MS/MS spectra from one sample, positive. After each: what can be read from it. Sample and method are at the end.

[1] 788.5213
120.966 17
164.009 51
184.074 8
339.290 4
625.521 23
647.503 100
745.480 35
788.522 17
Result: Tentative composition C43H76NNaO8P+. Confidence 0.84. Elutes at 1170 s.
Peak formulas, by exact mass: 788.522: C43H76NNaO8P+ precursor | 745.480: C41H71NaO8P+ loss of C2H5N | 625.521: C41H69O4+ | 339.290: C21H39O3+ | 164.009: C2H8NNaO4P+

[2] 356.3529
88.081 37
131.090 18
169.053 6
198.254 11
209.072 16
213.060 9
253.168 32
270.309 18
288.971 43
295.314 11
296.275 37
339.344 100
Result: Tentative composition C22H46NO2+. Some main peaks are unassigned, so the spectrum may be mixed. Elutes at 1083 s.

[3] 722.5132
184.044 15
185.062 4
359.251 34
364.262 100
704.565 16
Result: C41H73NO7P+; most likely C41H72NO7P as [M+H]+. No structure assigned. Confidence 0.81. Elutes at 1141 s.
Peak formulas, by exact mass: 364.262: C18H39NO4P+

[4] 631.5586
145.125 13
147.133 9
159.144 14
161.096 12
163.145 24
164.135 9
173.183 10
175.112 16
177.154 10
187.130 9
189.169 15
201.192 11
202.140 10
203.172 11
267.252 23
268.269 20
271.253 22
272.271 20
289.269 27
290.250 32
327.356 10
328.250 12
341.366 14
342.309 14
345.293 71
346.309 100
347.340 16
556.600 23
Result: Low-mass fragments fit 163.145 C7H19N2O2+. No confident formula. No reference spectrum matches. Elutes at 1086 s.

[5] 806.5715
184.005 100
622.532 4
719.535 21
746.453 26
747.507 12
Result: Tentative composition C46H81NO8P+. Elutes at 1094 s.

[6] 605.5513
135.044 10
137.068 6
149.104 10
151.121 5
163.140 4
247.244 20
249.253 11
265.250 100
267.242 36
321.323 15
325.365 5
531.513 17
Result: Tentative composition C39H73O4+. Elutes at 1135 s.

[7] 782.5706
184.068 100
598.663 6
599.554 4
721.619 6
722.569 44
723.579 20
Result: Ion formula C44H81NO8P+; adduct and structure open. Some main peaks are unassigned, so the spectrum may be mixed. Elutes at 1140 s.

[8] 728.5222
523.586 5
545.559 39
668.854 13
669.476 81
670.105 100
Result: Ion formula C38H76NNaO8P+; adduct and structure open. A better scan would help confirm this. Elutes at 1100 s.

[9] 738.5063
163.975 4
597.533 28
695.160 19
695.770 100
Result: Ion formula C39H74NNaO8P+; adduct and structure open. A better scan would help confirm this. Some main peaks are unassigned, so the spectrum may be mixed. Elutes at 1160 s.

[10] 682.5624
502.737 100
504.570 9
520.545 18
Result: Reads as inorganic or metal-containing ion. Confidence 0.80. Elutes at 1153 s.

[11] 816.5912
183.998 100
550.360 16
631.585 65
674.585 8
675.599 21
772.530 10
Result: Tentative composition C48H83NO7P+. A better scan would help confirm this. Some main peaks are unassigned, so the spectrum may be mixed. Elutes at 1170 s.

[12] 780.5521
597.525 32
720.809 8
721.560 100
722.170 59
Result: Tentative composition C42H80NNaO8P+. A better scan would help confirm this. Elutes at 1150 s.

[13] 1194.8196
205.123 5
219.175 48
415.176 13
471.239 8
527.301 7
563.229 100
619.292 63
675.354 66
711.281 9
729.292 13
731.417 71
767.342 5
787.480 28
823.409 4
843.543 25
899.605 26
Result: Tentative composition C73H112NO12+. Confidence 0.35. Elutes at 1137 s.
Peak formulas, by exact mass: 899.605: C56H83O9+ | 843.543: C52H75O9+ | 787.480: C48H67O9+ | 731.417: C44H59O9+ | 729.292: C41H45O12+ | 675.354: C40H51O9+ | 471.239: C27H35O7+ | 415.176: C23H27O7+ | 219.175: C15H23O+ | 205.123: C13H17O2+

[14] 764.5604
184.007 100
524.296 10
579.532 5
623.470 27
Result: Tentative composition C44H79NO7P+. A better scan would help confirm this. Confidence 0.72. Elutes at 1116 s.
Peak formulas, by exact mass: 623.470: C36H66NO5P+•

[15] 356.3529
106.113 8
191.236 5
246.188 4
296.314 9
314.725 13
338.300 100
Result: Ion formula C22H46NO2+; adduct and structure open. Some main peaks are unassigned, so the spectrum may be mixed. Elutes at 1114 s.

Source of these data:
Organism: Homo sapiens
Mass spectrometer: LTQ Orbitrap Velos
Time: 48 h
Treatment: viral protein orf8 plasmid
Strain: HEK293T
Material: cells
Data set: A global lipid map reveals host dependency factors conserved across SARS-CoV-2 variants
